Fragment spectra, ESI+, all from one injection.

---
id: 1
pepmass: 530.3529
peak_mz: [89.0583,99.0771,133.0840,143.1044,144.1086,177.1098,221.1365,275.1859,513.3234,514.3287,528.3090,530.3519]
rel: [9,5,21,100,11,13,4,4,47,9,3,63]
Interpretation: The ion is C24H52NO11+. This scan alone may not settle the call. Much of the strong signal is not assigned to this ion. tR 4.4 min.

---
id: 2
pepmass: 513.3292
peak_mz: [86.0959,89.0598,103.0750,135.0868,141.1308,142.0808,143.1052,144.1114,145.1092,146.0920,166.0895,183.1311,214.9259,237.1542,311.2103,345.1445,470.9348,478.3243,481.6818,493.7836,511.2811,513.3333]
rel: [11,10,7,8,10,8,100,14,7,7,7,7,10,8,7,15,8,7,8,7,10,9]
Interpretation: Small ions: 89.0598 C4H9O2+, 86.0959 C5H12N+. tR 4.4 min.

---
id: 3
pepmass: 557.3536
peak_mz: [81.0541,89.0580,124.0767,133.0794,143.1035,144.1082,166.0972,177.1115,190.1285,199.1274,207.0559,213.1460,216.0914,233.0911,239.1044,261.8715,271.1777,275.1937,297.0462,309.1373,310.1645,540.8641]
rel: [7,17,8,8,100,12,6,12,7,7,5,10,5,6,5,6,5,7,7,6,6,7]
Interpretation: The ion is C26H53O12+. This scan alone may not settle the call. Much of the strong signal is not assigned to this ion. tR 4.5 min.

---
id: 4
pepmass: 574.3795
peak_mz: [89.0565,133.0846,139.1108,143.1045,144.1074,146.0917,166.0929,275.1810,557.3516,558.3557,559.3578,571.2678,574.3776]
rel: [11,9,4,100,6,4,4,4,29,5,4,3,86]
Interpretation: The ion is C26H56NO12+. This scan alone may not settle the call. tR 4.5 min.

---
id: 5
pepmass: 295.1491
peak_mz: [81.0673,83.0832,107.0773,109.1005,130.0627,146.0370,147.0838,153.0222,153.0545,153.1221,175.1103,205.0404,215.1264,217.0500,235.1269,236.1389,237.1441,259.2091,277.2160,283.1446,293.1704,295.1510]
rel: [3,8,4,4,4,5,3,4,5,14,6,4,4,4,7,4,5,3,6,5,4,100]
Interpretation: Precursor loses C2H4O2 to 235.1269. Small ions: 109.1005 C8H13+. tR 4.5 min.

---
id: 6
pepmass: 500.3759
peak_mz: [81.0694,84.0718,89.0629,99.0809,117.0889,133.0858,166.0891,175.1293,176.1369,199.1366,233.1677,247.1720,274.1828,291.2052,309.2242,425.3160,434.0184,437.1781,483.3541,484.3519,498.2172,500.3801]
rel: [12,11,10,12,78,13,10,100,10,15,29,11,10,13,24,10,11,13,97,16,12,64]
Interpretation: Best ion formula, uncertain: C24H54NO9+. This scan alone may not settle the call. tR 4.5 min.

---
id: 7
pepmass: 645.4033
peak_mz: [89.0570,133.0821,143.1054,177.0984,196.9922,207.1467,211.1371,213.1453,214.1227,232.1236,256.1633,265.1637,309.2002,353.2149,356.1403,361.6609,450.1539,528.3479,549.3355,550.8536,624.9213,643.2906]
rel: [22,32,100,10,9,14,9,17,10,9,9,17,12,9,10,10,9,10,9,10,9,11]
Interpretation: The ion is C30H61O14+. This scan alone may not settle the call. tR 4.5 min.

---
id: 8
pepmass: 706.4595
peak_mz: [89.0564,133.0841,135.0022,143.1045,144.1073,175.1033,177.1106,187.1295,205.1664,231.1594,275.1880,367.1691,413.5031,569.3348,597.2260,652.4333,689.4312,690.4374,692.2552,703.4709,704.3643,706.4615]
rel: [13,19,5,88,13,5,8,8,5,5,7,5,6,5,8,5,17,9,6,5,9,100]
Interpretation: Best ion formula, uncertain: C32H68NO15+. This scan alone may not settle the call. Much of the strong signal is not assigned to this ion. tR 4.5 min.

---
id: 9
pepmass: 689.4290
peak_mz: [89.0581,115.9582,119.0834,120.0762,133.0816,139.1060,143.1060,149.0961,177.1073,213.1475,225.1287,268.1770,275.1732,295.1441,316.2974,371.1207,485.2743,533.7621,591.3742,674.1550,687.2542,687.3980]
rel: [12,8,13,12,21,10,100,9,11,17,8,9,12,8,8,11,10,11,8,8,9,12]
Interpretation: Best ion formula, uncertain: C32H65O15+. This ion alone may not settle the call. tR 4.6 min.

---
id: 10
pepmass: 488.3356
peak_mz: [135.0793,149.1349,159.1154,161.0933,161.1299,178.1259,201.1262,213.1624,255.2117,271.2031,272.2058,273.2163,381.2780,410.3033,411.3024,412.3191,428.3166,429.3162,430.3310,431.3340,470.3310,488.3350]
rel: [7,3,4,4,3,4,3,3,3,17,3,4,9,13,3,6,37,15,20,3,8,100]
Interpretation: The ion is C29H46NO5+. This scan alone may not settle the call. Confidence 0.95. tR 4.6 min.
Peaks:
  488.3350 = precursor
  430.3310 = C27H44NO3+ loss of C2H2O2
  428.3166 = C27H42NO3+ loss of C2H4O2
  412.3191 = C27H42NO2+ loss of C2H4O3
  410.3033 = C27H40NO2+ loss of C2H6O3
  381.2780 = C26H37O2+ loss of C3H9NO3
  255.2117 = C19H27+
  213.1624 = C16H21+
  201.1262 = C14H17O+
  135.0793 = C9H11O+

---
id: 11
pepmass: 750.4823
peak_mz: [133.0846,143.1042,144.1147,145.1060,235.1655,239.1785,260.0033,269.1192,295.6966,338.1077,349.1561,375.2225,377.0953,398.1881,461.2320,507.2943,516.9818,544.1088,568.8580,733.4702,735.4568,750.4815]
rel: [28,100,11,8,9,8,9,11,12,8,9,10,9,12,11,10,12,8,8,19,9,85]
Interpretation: Best ion formula, uncertain: C34H72NO16+. This scan alone may not settle the call. tR 4.6 min.

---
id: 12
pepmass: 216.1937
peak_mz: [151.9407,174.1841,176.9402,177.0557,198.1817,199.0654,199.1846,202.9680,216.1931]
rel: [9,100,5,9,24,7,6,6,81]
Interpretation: Precursor loses H2O to 198.1817. Small ions: 174.1841 C10H24NO+. tR 4.6 min.

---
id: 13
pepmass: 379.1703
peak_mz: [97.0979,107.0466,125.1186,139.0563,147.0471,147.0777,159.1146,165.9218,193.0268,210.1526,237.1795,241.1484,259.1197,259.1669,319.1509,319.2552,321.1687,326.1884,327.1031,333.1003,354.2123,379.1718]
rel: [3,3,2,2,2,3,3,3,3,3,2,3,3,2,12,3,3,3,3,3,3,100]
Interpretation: Best ion formula, uncertain: C18H28NaO7+. This scan alone may not settle the call. tR 4.6 min.

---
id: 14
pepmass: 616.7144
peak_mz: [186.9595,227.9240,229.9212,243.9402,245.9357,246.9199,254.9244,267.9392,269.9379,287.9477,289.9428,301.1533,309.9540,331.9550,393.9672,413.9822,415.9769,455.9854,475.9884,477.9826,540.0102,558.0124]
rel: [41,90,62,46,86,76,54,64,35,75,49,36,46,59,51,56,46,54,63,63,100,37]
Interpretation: Likely inorganic or metal-containing ion. Confidence 0.80. tR 4.7 min.

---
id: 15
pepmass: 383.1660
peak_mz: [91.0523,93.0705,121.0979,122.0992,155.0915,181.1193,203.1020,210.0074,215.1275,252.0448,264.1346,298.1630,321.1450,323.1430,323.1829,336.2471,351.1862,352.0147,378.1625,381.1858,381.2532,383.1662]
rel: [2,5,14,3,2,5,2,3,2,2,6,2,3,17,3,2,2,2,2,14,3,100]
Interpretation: Best ion formula, uncertain: C17H28NaO8+. This scan alone may not settle the call. tR 4.7 min.

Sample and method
Sample origin: Homo sapiens
Mass spectrometer: maXis impact HD
Study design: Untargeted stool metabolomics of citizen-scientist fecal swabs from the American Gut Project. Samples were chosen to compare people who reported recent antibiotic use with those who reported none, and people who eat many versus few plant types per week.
Extract: 90% ethanol-water
Method: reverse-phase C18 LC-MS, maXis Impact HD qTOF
Material: stool (fecal swab)
Dataset: American Gut Phase 1 - Metabolomics
Accession: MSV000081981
